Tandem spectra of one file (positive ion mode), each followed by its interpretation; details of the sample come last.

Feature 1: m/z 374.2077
- 67.055,43 C5H7+
- 69.070,47 C5H9+
- 70.065,999 C4H8N+
- 71.069,50
- 81.070,83 C6H9+
- 86.097,104 C5H12N+
- 93.071,64 C7H9+
- 95.086,107 C7H11+
- 105.070,48 C8H9+
- 107.085,54 C8H11+
- 109.101,58 C8H13+
- 118.065,70 C8H8N+
- 119.086,51 C9H11+
- 121.103,71
- 124.076,107 C7H10NO+
- 126.022,100
- 133.101,61 C10H13+
- 135.118,41
- 145.101,54 C11H13+
- 147.119,42
- 149.135,37
- 159.117,69 C12H15+
- 170.096,59 C12H12N+
- 187.124,48 C12H15N2+
- 204.105,38
- 215.121,42
- 231.152,42
- 232.097,113 C13H14NO3+
- 233.100,55
- 250.107,73 C13H16NO4+
- 277.154,121 C15H21N2O3+ loss of C5H7NO
- 315.196,49
- 329.185,186 C19H25N2O3+ loss of CH3NO
- 330.188,46
- 357.249,39
- 374.213,110
Interpretation: Ion C20H28N3O4+, likely [M+H]+ of C20H27N3O4; structure open. Retention time: 193 s.

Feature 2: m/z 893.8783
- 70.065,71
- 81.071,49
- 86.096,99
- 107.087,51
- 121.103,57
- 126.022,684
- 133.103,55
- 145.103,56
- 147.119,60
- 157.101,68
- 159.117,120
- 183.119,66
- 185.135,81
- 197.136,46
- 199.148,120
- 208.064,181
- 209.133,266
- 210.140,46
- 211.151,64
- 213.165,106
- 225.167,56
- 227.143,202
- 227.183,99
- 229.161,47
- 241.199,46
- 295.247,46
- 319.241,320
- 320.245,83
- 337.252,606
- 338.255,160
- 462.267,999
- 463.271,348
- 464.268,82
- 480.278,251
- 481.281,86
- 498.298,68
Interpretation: Low-mass fragments fit 159.117 C12H15+, 157.101 C12H13+, 107.087 C8H11+, 86.096 C5H12N+, 70.065 C4H8N+. Retention time: 208 s.

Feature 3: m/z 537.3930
- 81.070,196 C6H9+
- 84.045,196 C4H6NO+
- 84.081,667 C5H10N+
- 86.097,456 C5H12N+
- 95.086,222 C7H11+
- 102.055,199 C4H8NO2+
- 107.085,189 C8H11+
- 109.101,141 C8H13+
- 119.086,137 C9H11+
- 120.081,151 C8H10N+
- 121.102,161
- 126.022,863
- 129.102,523 C6H13N2O+
- 130.050,520 C5H8NO3+
- 130.087,446 C6H12NO2+
- 133.101,174 C10H13+
- 145.102,182 C11H13+
- 147.116,437
- 148.004,160
- 148.061,999 C5H10NO4+
- 159.117,299 C12H15+
- 161.132,238 C12H17+
- 173.133,140 C13H17+
- 180.102,176 C10H14NO2+
- 185.133,181 C14H17+
- 199.148,196 C15H19+
- 209.133,158 C16H17+
- 213.164,167 C16H21+
- 236.059,163
- 319.241,358
- 337.252,368
- 483.360,137 C30H47N2O3+ loss of 3 H2O
- 501.369,300 C30H49N2O4+ loss of 2 H2O
- 502.315,141
- 519.379,168 C30H51N2O5+ loss of H2O
- 537.391,945 precursor
Interpretation: Best ion formula, uncertain: C30H53N2O6+. Retention time: 210 s.
Candidates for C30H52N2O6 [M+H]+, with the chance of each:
  Lys-CA, CC(CCC(=O)NC(CCCCN)C(=O)O)C1CCC2C3C(O)CC4CC(O)CCC4(C)C3CC(O)C12C, p=7%
  Lys-bMCA, CC(CCC(=O)NC(CCCCN)C(=O)O)C1CCC2C3C(O)C(O)C4CC(O)CCC4(C)C3CCC12C (in silico), p=7%
  not listed, p=86%

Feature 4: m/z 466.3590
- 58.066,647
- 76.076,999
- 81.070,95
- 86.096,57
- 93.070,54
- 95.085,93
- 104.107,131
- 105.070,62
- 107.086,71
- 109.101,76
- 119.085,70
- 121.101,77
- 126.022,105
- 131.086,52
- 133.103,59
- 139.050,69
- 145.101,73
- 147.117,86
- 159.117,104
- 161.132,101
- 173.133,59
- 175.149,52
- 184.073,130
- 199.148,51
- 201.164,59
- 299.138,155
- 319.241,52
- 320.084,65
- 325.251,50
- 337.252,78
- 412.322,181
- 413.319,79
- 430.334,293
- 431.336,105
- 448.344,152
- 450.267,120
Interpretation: Low-mass fragments fit 173.133 C13H17+, 161.132 C12H17+, 159.117 C12H15+, 147.117 C11H15+, 145.101 C11H13+, 139.050 C6H7N2O2+, 131.086 C10H11+, 121.101 C9H13+, 119.085 C9H11+, 109.101 C8H13+, 107.086 C8H11+, 105.070 C8H9+, 104.107 C5H14NO+, 95.085 C7H11+, 93.070 C7H9+, 86.096 C5H12N+, 81.070 C6H9+, 76.076 C3H10NO+, 58.066 C3H8N+. Retention time: 220 s.

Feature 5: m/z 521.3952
- 81.070,197 C6H9+
- 84.081,493 C5H10N+
- 93.070,116 C7H9+
- 95.085,251 C7H11+
- 97.101,150 C7H13+
- 105.070,118 C8H9+
- 107.086,186 C8H11+
- 109.101,228 C8H13+
- 119.086,141 C9H11+
- 121.101,175 C9H13+
- 126.022,999
- 129.102,443 C6H13N2O+
- 130.086,306 C6H12NO2+
- 133.101,162 C10H13+
- 135.117,138 C10H15+
- 145.101,154 C11H13+
- 147.113,330 C6H15N2O2+
- 149.132,113 C11H17+
- 159.117,270 C12H15+
- 161.132,255 C12H17+
- 173.132,145 C13H17+
- 175.148,140 C13H19+
- 185.133,116 C14H17+
- 187.148,105 C14H19+
- 199.149,135 C15H19+
- 211.148,111 C16H19+
- 213.164,138 C16H21+
- 227.179,100 C17H23+
- 250.111,98
- 253.194,131 C19H25+
- 379.299,222 C27H39O+
- 485.374,228 C30H49N2O3+ loss of 2 H2O
- 503.384,260 C30H51N2O4+ loss of H2O
- 504.314,359
- 505.318,106
- 521.395,648 precursor
Interpretation: Likely Lys-CDCA, CC(CCC(=O)NC(CCCCN)C(=O)O)C1CCC2C3C(O)CC4CC(O)CCC4(C)C3CCC12C or a close isomer (C30H52N2O5, [M+H]+). Class: Steroids and steroid derivatives. Retention time: 234 s.

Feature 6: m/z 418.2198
- 67.055,242 C5H7+
- 69.070,308 C5H9+
- 81.070,967 C6H9+
- 93.070,326 C7H9+
- 95.085,592 C7H11+
- 99.080,692 C6H11O+
- 105.071,281
- 106.050,482 C3H8NO3+
- 107.086,557 C8H11+
- 109.101,637 C8H13+
- 119.086,373 C9H11+
- 121.103,368
- 123.118,291
- 124.041,319
- 126.022,271
- 127.112,277 C8H15O+
- 131.086,385 C10H11+
- 133.103,533
- 135.117,307 C10H15+
- 145.101,530 C11H13+
- 147.117,463 C11H15+
- 149.133,250 C11H17+
- 159.117,434 C12H15+
- 161.132,318 C12H17+
- 173.132,274 C13H17+
- 213.165,300 C16H21+
- 253.195,288 C19H25+
- 255.210,415 C19H27+
- 285.184,999 C19H25O2+
- 286.189,229
- 289.215,259 C19H29O2+
- 336.254,235
- 381.316,377
- 382.319,210
- 399.326,726
- 400.329,471
Interpretation: Best ion formula, uncertain: C23H32NO6+. Retention time: 238 s.

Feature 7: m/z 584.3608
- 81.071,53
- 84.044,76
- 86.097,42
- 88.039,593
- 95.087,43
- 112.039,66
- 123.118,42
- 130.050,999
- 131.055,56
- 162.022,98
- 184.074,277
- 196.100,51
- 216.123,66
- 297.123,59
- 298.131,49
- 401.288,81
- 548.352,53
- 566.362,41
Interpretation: Low-mass fragments fit 130.050 C5H8NO3+, 112.039 C5H6NO2+, 88.039 C3H6NO2+, 84.044 C4H6NO+, 81.071 C6H9+. Ranked ion formulas (unconfirmed): C31H54NO7S+ (score 0.33, explains 84%). Retention time: 259 s.

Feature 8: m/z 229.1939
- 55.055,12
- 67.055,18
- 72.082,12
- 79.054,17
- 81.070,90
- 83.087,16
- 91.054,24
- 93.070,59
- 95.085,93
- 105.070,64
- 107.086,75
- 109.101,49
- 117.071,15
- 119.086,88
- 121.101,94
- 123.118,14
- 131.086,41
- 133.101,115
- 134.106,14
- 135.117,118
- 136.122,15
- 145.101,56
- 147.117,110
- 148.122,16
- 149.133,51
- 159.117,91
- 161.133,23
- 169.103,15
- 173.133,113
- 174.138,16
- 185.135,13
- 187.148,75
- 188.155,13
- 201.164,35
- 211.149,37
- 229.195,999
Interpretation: Precursor loses C2H4 to 201.164, C4H8 to 173.133, C5H8 to 161.133. Low-mass fragments fit 173.133 C13H17+, 161.133 C12H17+, 159.117 C12H15+, 149.133 C11H17+, 147.117 C11H15+, 145.101 C11H13+, 135.117 C10H15+, 133.101 C10H13+, 131.086 C10H11+, 121.101 C9H13+, 119.086 C9H11+, 109.101 C8H13+, 107.086 C8H11+, 105.070 C8H9+, 95.085 C7H11+, 93.070 C7H9+, 91.054 C7H7+, 83.087 C6H11+, 81.070 C6H9+, 79.054 C6H7+, 67.055 C5H7+, 55.055 C4H7+. Commonly read as 91.054 (benzyl or tropylium), though other structures fit. Retention time: 302 s.

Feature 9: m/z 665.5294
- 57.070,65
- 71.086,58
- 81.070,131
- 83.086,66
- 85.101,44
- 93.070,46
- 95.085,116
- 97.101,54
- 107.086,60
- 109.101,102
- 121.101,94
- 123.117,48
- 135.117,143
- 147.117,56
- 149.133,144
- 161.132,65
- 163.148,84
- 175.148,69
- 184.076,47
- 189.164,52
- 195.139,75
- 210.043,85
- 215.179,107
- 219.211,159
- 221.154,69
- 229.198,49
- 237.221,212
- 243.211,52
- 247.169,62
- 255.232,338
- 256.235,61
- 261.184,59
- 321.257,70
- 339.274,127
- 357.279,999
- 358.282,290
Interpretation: Low-mass fragments fit 163.148 C12H19+, 161.132 C12H17+, 149.133 C11H17+, 147.117 C11H15+, 135.117 C10H15+, 121.101 C9H13+, 109.101 C8H13+, 107.086 C8H11+, 97.101 C7H13+, 95.085 C7H11+, 83.086 C6H11+, 81.070 C6H9+, 71.086 C5H11+, 57.070 C4H9+. Ranked ion formulas (unconfirmed): C38H74NaO7+ (score 0.09, explains 95%). Retention time: 314 s.

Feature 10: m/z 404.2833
- 56.050,338 C3H6N+
- 57.071,37
- 67.055,36
- 69.070,49 C5H9+
- 71.086,54 C5H11+
- 74.025,401 C2H4NO2+
- 75.027,258 C3H7S+
- 81.071,103 C6H9+
- 83.086,58 C6H11+
- 95.087,101 C7H11+
- 97.102,37
- 102.056,80
- 107.087,60
- 109.103,64
- 113.000,43
- 121.103,57
- 126.024,204
- 133.103,35
- 135.119,52
- 145.101,44 C11H13+
- 147.119,62
- 149.029,149 C8H7NS+•
- 149.135,39
- 159.119,46
- 161.135,46 C9H21S+
- 165.093,49
- 166.056,999
- 167.057,70
- 168.052,37
- 169.029,100
- 294.278,154 C19H36NO+
- 295.288,34
- 340.246,47
- 340.284,879 C20H38NO3+ loss of CH4OS
- 341.288,208
- 355.263,142
Interpretation: Ion C21H42NO4S+, likely [M+H]+ of C21H41NO4S; structure open. Retention time: 324 s.
Candidates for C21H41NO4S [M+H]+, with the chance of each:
  2-(hexadecanoylamino)-4-methylsulfinylbutanoic acid, CCCCCCCCCCCCCCCC(=O)NC(CCS(C)=O)C(=O)O (in silico), p=15%
  not listed, p=85%

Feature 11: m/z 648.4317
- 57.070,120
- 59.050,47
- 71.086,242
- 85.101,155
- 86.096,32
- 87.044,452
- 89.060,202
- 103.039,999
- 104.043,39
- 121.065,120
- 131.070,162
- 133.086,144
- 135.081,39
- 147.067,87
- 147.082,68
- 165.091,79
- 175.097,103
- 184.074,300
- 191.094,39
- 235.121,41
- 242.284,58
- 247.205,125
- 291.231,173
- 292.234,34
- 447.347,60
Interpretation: Low-mass fragments fit 103.039 C4H7O3+, 89.060 C4H9O2+, 87.044 C4H7O2+, 85.101 C6H13+, 71.086 C5H11+, 57.070 C4H9+. Commonly read as 89.060 (polyethylene glycol unit), though other structures fit. Retention time: 327 s.

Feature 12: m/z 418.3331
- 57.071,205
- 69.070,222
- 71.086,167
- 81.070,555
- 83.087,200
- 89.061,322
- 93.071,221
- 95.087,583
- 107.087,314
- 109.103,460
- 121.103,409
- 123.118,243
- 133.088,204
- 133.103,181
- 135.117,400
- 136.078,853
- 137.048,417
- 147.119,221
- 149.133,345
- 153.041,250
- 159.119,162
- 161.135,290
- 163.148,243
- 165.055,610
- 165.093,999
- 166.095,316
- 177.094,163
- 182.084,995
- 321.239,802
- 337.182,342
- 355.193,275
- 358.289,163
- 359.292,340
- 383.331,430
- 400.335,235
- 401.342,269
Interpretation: Best ion formula, uncertain: C26H44NO3+. A better scan would help confirm this. Some main peaks are unassigned, so the spectrum may be mixed. Retention time: 327 s.

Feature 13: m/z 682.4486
- 85.028,82 C4H5O2+
- 113.023,42 C5H5O3+
- 141.018,48 C6H5O4+
- 159.029,106 C6H7O5+
- 165.091,999 C10H13O2+
- 166.094,123
- 219.050,48 C8H11O7+
Interpretation: Ion C37H64NO10+, likely [M+NH4]+ of C37H60O10; structure open. Class: Prenol lipids. Retention time: 340 s.

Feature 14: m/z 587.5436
- 59.050,109 C3H7O+
- 62.900,9
- 73.057,9
- 81.032,8 C3H6NaO+
- 81.907,10
- 117.092,21 C6H13O2+
- 143.973,10
- 204.147,9
- 494.738,13
- 587.548,999 precursor
Interpretation: Tentatively N-[2-(hexadecanoylamino)ethyl]octadecanamide, CCCCCCCCCCCCCCCCCC(=O)NCCNC(=O)CCCCCCCCCCCCCCC or a related isomer (C36H72N2O2, [M+Na]+). This ion alone may not settle the call. Retention time: 423 s.

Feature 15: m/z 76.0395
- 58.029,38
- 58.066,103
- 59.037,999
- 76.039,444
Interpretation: Best ion formula, uncertain: C2H6NO2+. Retention time: 464 s.
Candidates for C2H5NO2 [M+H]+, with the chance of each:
  N,N-dihydroxyethenamine, C=CN(O)O, p=11%
  Glycine, NCC(=O)O, p=8%
  Nitroethane, CC[N+](=O)[O-], p=6%
  2-hydroxyacetamide, NC(=O)CO, p=5%
  Acetohydroxamic acid, CC(=O)NO, p=4%
  not listed, p=66%

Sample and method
Source: Mus musculus
Acquired on: Q-Exactive
Preparation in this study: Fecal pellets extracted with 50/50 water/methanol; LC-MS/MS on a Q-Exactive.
Extract: 50/50 water/methanol
Latitude and longitude as deposited: 32.84 N, 117.26 W
Genotype: LDLR knockout
Dose: 6 weeks
Treatment: intermittent hypoxia (IHH)
Setting: In chamber
Cage: 5
Medium: high-fat diet
Time: collection 3
Material: feces
Project: Mouse Fecal Metabolites
Accession: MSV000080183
